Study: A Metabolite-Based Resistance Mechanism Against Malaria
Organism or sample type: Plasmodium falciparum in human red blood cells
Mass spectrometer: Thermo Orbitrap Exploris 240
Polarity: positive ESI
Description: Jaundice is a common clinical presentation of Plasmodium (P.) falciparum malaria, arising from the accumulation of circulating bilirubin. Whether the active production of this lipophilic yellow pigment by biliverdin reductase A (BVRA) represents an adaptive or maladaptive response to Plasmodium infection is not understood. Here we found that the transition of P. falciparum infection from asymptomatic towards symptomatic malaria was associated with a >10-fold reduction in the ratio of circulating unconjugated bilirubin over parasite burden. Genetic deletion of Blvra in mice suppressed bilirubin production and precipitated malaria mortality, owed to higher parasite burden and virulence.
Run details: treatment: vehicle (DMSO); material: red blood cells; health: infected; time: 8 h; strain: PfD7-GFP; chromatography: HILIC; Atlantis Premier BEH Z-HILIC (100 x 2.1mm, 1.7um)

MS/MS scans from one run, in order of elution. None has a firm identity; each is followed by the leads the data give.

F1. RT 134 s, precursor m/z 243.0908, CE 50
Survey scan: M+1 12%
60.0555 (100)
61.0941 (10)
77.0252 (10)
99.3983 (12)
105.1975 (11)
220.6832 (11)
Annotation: Ion formula probably C17H11N2+. Possibly formed in the source. Much of the strong signal is not assigned to this ion.

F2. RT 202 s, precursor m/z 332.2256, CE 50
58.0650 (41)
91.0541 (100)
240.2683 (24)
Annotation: Ion formula C16H31N2O5+; adduct and structure open. What was isolated is the M+1 isotope of that ion. The spectrum may be mixed.

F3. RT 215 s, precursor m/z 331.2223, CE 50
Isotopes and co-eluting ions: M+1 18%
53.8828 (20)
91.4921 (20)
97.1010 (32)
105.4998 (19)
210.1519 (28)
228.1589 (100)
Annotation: Ion formula C16H31N2O5+; adduct and structure open. A better scan would help confirm this.
Peak formulas, by exact mass: 97.1010: C7H13+; 228.1589: C12H22NO3+

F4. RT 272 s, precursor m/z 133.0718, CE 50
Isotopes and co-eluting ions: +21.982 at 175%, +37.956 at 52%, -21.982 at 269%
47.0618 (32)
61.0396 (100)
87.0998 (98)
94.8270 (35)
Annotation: Ion formula probably C3H9N4O2+. A better scan would help confirm this. Much of the strong signal is not assigned to this ion.

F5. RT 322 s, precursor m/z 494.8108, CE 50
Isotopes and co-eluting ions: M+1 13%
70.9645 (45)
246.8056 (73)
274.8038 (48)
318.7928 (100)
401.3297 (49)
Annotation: Likely inorganic or metal-containing ion.

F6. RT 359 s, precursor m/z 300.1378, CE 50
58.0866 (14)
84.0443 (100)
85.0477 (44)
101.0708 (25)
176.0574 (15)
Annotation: Ion formula C12H19N4O5+; adduct and structure open. Likely class: Carboxylic acids and derivatives. What was isolated is the M+1 isotope of that ion. The spectrum may be mixed.

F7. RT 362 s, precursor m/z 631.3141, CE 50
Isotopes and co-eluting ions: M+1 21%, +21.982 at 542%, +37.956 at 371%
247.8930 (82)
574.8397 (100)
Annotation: Ion formula probably C24H43N10O10+. Another ion of the same compound would help confirm this. Much of the strong signal is not assigned to this ion.

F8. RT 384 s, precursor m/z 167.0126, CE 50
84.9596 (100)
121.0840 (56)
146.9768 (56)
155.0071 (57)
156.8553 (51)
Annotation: Likely inorganic or metal-containing ion. The spectrum may be mixed.

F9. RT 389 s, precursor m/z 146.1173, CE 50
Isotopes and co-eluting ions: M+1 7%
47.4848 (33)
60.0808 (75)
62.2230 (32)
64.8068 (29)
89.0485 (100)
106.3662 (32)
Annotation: Ion formula C7H16NO2+; adduct and structure open. A better scan would help confirm this.

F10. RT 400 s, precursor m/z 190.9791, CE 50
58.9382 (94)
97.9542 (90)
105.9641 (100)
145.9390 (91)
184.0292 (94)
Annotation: Likely inorganic or metal-containing ion.

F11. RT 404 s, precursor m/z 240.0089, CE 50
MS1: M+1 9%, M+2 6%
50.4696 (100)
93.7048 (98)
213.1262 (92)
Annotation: Ion formula C8H11KNO3S+; adduct and structure open. Another ion of the same compound would help confirm this. Much of the strong signal is not assigned to this ion.

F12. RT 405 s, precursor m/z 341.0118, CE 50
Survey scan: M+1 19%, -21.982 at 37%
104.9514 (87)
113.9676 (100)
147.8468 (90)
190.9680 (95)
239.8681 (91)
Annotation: Likely inorganic or metal-containing ion.

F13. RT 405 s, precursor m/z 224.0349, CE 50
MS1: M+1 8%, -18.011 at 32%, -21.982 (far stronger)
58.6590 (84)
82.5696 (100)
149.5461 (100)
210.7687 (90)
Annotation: Ion formula C8H11NNaO3S+; adduct and structure open. Another ion of the same compound would help confirm this. Much of the strong signal is not assigned to this ion.

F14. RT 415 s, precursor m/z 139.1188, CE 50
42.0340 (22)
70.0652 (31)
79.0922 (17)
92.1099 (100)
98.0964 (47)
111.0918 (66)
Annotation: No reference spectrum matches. No formula scored well. The spectrum may be mixed.

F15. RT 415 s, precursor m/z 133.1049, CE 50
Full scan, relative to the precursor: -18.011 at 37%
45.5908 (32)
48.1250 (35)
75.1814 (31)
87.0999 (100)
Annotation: Ion formula probably C6H14NO2+. What was isolated is the M+1 isotope of that ion.
